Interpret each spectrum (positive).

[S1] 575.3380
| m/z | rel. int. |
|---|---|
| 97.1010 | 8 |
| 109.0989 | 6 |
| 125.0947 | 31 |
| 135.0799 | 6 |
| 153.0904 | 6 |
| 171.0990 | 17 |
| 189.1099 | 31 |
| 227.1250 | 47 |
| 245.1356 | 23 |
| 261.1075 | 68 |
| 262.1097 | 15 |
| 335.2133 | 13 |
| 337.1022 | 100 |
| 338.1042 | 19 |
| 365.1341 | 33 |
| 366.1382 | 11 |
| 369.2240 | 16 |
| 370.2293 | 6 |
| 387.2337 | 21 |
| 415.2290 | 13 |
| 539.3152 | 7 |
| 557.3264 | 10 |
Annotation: Ion formula probably C29H51O11+. Much of the strong signal is not assigned to this ion. It comes off at 5.7 min.

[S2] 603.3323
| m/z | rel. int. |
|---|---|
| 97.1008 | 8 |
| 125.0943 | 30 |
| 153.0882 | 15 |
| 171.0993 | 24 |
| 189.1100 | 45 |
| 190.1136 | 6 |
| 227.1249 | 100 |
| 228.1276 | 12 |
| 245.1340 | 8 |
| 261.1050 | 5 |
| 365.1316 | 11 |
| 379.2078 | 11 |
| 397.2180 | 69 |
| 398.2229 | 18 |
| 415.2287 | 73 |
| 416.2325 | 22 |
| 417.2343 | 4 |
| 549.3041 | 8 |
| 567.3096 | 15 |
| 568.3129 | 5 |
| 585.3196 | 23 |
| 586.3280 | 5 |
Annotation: Ion formula probably C30H51O12+. This ion alone may not settle the call. Much of the strong signal is not assigned to this ion. It comes off at 5.8 min.

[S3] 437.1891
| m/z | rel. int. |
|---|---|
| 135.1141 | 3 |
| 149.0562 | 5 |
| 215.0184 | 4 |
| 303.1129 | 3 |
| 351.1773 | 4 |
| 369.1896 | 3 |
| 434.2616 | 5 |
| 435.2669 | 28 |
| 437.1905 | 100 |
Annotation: Ion formula probably C24H30NaO6+. A better scan would help confirm this. It comes off at 5.8 min.

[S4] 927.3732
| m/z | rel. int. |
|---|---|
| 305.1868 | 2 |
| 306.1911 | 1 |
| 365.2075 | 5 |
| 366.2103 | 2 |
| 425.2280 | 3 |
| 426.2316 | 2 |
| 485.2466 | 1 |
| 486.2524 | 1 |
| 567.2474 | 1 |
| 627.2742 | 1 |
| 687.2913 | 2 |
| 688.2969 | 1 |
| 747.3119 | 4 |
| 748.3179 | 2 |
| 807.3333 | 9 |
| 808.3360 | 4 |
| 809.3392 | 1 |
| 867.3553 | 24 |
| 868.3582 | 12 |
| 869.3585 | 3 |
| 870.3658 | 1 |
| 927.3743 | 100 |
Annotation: Precursor loses C2H4O2 to 867.3553, C6H12O6 to 747.3119. It comes off at 5.9 min.

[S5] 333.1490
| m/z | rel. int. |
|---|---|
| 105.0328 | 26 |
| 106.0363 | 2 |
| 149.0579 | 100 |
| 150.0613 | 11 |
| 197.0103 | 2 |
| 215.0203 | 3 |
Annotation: Tentatively Diethylene glycol dibenzoate, O=C(OCCOCCOC(=O)c1ccccc1)c1ccccc1 (C18H18O5, [M+NH4]+). The selected precursor is its M+1 isotope peak. It comes off at 6.0 min.

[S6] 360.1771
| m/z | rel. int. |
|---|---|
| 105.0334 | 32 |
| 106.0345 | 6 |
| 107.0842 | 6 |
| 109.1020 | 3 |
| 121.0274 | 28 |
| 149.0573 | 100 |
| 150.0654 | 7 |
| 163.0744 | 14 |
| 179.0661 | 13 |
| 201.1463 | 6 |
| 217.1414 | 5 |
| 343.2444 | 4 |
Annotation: Composition C20H26NO5+; not identified further. A better scan would help confirm this. Much of the strong signal is not assigned to this ion. It comes off at 6.0 min.

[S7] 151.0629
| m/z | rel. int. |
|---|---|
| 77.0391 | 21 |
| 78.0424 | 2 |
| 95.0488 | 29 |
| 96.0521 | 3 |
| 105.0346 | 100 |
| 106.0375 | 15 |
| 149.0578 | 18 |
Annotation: Composition C6H7N4O+; not identified further. A better scan would help confirm this. Much of the strong signal is not assigned to this ion. It comes off at 6.0 min.

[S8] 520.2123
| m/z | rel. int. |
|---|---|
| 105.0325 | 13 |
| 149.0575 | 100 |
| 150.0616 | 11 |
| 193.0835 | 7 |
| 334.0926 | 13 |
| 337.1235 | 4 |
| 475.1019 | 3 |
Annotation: Ion formula probably C26H34NO10+. A better scan would help confirm this. Much of the strong signal is not assigned to this ion. It comes off at 6.2 min.

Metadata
Source: Homo sapiens
Instrument: maXis
Preparation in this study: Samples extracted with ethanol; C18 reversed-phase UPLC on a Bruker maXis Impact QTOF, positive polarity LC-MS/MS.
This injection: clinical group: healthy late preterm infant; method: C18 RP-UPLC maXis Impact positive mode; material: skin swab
